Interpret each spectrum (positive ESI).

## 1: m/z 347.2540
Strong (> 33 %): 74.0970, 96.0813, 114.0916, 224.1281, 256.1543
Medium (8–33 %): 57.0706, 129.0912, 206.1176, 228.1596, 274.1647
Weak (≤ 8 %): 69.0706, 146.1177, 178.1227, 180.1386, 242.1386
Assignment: Ion C17H35N2O5+, likely [M+NH4]+ of C17H31NO5; structure open. (p = 0.90). tR 251 s.
Annotated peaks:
- 57.0706 C4H9+
- 69.0706 C5H9+
- 74.0970 C4H12N+
- 96.0813 C6H10N+
- 114.0916 C6H12NO+
- 129.0912 C7H13O2+
- 146.1177 C7H16NO2+
- 178.1227 C11H16NO+
- 180.1386 C11H18NO+
- 228.1596 C12H22NO3+

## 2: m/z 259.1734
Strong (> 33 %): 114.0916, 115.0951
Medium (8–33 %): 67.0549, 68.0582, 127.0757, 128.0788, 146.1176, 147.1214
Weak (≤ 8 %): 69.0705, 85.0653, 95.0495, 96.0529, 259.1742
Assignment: Tentative composition C13H24NO4+. What was isolated is the M+1 isotope of that ion. (p = 0.58). tR 252 s.

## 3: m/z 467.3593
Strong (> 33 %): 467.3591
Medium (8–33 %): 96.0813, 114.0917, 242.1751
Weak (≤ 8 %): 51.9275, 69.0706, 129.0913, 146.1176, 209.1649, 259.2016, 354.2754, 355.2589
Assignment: By mass alone: 146.1176 C7H16NO2+, 129.0913 C7H13O2+, 114.0917 C6H12NO+, 96.0813 C6H10N+, 69.0706 C5H9+. Formula candidates: C25H47N4O4+, score 0.36. tR 253 s.

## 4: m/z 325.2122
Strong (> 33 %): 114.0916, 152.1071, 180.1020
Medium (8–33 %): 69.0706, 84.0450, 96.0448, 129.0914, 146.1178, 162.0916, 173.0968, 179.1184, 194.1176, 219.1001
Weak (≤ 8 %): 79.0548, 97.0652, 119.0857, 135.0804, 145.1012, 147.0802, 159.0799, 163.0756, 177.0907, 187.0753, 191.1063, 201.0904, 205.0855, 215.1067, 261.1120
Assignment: Ion C17H29N2O4+, likely [M+H]+ of C17H28N2O4; structure open. (p = 0.73). tR 253 s.
Annotated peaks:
- 69.0706 C5H9+
- 79.0548 C6H7+
- 84.0450 C4H6NO+
- 96.0448 C5H6NO+
- 97.0652 C6H9O+
- 114.0916 C6H12NO+
- 119.0857 C9H11+
- 129.0914 C7H13O2+
- 135.0804 C9H11O+
- 145.1012 C11H13+
- 146.1178 C7H16NO2+
- 147.0802 C10H11O+
- 152.1071 C9H14NO+
- 162.0916 C10H12NO+
- 163.0756 C10H11O2+
- 173.0968 C12H13O+
- 177.0907 C11H13O2+
- 179.1184 C10H15N2O+
- 180.1020 C10H14NO2+
- 194.1176 C11H16NO2+
- 215.1067 C14H15O2+
Possible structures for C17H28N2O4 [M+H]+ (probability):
- COC(=O)CCCCCNC(=O)CCCCCN1CC=CC1=O (in silico) (11%)
- other (89%)

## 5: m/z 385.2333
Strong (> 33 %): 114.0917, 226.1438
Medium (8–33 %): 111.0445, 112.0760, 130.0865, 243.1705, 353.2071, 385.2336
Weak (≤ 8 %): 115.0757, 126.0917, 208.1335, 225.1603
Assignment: Tentative composition C19H33N2O6+. (p = 0.67). tR 253 s.
Annotated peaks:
- 111.0445 C6H7O2+
- 112.0760 C6H10NO+
- 114.0917 C6H12NO+
- 115.0757 C6H11O2+
- 126.0917 C7H12NO+
- 130.0865 C6H12NO2+
- 208.1335 C12H18NO2+
- 225.1603 C12H21N2O2+
- 226.1438 C12H20NO3+
- 243.1705 C12H23N2O3+
- 385.2336 C19H33N2O6+ (precursor)

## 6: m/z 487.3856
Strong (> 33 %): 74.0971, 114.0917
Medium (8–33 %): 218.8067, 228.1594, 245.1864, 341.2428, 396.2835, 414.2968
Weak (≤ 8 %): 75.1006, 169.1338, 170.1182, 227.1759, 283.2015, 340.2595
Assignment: By mass alone: 114.0917 C6H12NO+, 74.0971 C4H12N+. Formula candidates: C25H51N4O5+, score 0.14. tR 253 s.

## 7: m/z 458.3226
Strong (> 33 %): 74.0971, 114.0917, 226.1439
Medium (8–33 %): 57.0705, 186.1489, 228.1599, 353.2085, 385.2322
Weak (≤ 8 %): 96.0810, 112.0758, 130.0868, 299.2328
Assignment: Tentatively CC(C)(C)OC(=O)NCCCCCC(=O)NCCCCCC(=O)NCCCCCC(=O)O or a related isomer (C23H43N3O6, [M+H]+). (p = 0.50). tR 254 s.
Annotated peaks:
- 57.0705 C4H9+
- 74.0971 C4H12N+
- 96.0810 C6H10N+
- 112.0758 C6H10NO+
- 114.0917 C6H12NO+
- 130.0868 C6H12NO2+
- 186.1489 C10H20NO2+
- 226.1439 C12H20NO3+
- 228.1599 C12H22NO3+

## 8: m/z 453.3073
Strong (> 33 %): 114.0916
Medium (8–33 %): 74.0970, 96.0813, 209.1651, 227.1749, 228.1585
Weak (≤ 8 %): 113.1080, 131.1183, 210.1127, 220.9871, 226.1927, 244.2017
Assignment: Tentative composition C23H41N4O5+. (p = 0.58). tR 256 s.
Annotated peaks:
- 74.0970 C4H12N+
- 96.0813 C6H10N+
- 113.1080 C6H13N2+
- 114.0916 C6H12NO+
- 131.1183 C6H15N2O+
- 209.1651 C12H21N2O+
- 210.1127 C11H16NO3+
- 226.1927 C12H24N3O+
Possible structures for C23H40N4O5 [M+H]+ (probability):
- CC1CC(=O)N(CCCCCC(=O)NCCCCCC(=O)NCCCCCC(N)=O)C1=O (in silico) (11%)
- other (89%)

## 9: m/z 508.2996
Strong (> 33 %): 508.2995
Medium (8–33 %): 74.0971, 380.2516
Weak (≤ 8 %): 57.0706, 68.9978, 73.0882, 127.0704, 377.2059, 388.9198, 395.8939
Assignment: Composition C24H43N3NaO7+; not identified further. Another ion of the same compound would help confirm this. tR 256 s.

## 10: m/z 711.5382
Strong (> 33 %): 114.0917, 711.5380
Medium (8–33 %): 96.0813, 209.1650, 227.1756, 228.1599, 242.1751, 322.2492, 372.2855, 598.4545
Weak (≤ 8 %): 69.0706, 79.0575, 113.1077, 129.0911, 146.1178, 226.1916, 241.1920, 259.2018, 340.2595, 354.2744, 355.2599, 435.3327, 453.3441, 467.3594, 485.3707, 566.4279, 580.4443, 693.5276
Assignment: Ion C37H71N6O7+, likely [M+H]+ of C37H70N6O7; structure open. (p = 0.77). tR 257 s.
Annotated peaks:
- 69.0706 C5H9+
- 96.0813 C6H10N+
- 113.1077 C6H13N2+
- 114.0917 C6H12NO+
- 129.0911 C7H13O2+
- 146.1178 C7H16NO2+
- 209.1650 C12H21N2O+
- 226.1916 C12H24N3O+
- 227.1756 C12H23N2O2+
- 228.1599 C12H22NO3+
- 241.1920 C13H25N2O2+
- 242.1751 C13H24NO3+
- 259.2018 C13H27N2O3+
- 322.2492 C18H32N3O2+
- 340.2595 C16H32N6O2+•
- 355.2599 C19H35N2O4+
- 435.3327 C23H47O7+
- 453.3441 C24H45N4O4+
- 485.3707 C25H49N4O5+
- 580.4443 C31H58N5O5+
- 598.4545 C31H60N5O6+
- 711.5380 C37H71N6O7+ (precursor)
Possible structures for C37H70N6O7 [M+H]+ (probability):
- COC(=O)CCCCCNC(=O)CCCCCNC(=O)CCCCCNC(=O)CCCCCNC(=O)CCCCCNC(=O)CCCCCN (in silico) (17%)
- other (83%)

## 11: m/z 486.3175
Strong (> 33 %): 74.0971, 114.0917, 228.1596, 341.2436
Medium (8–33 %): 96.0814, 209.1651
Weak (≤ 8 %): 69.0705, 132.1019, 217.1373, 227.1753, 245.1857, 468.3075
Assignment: [M+H]+ of C24H43N3O7, probably O=C(O)CCCCCNC(=O)CCCCCNC(=O)CCCCCNC(=O)CCCCC(=O)O. Class: Carboxylic acids and derivatives. (p = 0.72). tR 257 s.
Annotated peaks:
- 69.0705 C5H9+
- 74.0971 C4H12N+
- 96.0814 C6H10N+
- 114.0917 C6H12NO+
- 132.1019 C6H14NO2+
- 209.1651 C12H21N2O+
- 227.1753 C12H23N2O2+
- 228.1596 C12H22NO3+
- 468.3075 C24H42N3O6+ (loss of H2O)
Possible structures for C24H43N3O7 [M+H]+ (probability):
- O=C(O)CCCCCNC(=O)CCCCCNC(=O)CCCCCNC(=O)CCCCC(=O)O (72%)
- other (28%)

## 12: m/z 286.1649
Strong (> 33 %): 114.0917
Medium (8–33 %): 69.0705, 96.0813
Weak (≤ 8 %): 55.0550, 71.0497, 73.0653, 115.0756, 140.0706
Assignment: Ion C14H24NO5+, likely [M+H]+ of C14H23NO5; structure open. (p = 0.71). tR 257 s.
Annotated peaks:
- 55.0550 C4H7+
- 69.0705 C5H9+
- 71.0497 C4H7O+
- 73.0653 C4H9O+
- 96.0813 C6H10N+
- 114.0917 C6H12NO+
- 115.0756 C6H11O2+
- 140.0706 C7H10NO2+

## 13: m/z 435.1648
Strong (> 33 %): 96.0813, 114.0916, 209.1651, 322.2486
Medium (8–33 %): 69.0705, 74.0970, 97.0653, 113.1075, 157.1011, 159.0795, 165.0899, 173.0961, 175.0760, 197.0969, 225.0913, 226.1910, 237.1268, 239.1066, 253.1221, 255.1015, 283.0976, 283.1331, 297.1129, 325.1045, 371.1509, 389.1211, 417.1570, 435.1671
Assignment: Tentative composition C22H27O9+. A better scan would help confirm this. Much of the strong signal is not assigned to this ion. tR 258 s.

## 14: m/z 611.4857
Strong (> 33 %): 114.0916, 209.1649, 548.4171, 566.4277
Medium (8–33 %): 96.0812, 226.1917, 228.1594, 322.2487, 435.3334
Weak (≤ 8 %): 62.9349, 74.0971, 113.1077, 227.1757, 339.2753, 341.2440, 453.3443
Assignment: By mass alone: 114.0916 C6H12NO+, 113.1077 C6H13N2+, 96.0812 C6H10N+. tR 259 s.

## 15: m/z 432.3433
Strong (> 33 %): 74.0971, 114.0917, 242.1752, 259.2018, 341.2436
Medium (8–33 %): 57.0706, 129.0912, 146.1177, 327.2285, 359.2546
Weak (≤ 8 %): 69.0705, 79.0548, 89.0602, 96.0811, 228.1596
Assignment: By mass alone: 146.1177 C7H16NO2+, 129.0912 C7H13O2+, 114.0917 C6H12NO+, 96.0811 C6H10N+, 89.0602 C4H9O2+, 74.0971 C4H12N+, 69.0705 C5H9+. Formula candidates: C22H46N3O5+, score 0.48. tR 260 s.

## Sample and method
Source given for the study: environmental samples
MS platform: Q Exactive HF
Study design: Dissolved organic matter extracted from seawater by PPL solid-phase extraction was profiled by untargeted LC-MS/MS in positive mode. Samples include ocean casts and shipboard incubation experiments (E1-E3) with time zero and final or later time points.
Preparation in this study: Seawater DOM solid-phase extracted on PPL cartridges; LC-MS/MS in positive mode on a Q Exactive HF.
Sample metadata: setting: ocean cast 43; method: LC-MS/MS positive mode, Q Exactive HF; extract: PPL solid-phase extraction; material: seawater dissolved organic matter
Dataset: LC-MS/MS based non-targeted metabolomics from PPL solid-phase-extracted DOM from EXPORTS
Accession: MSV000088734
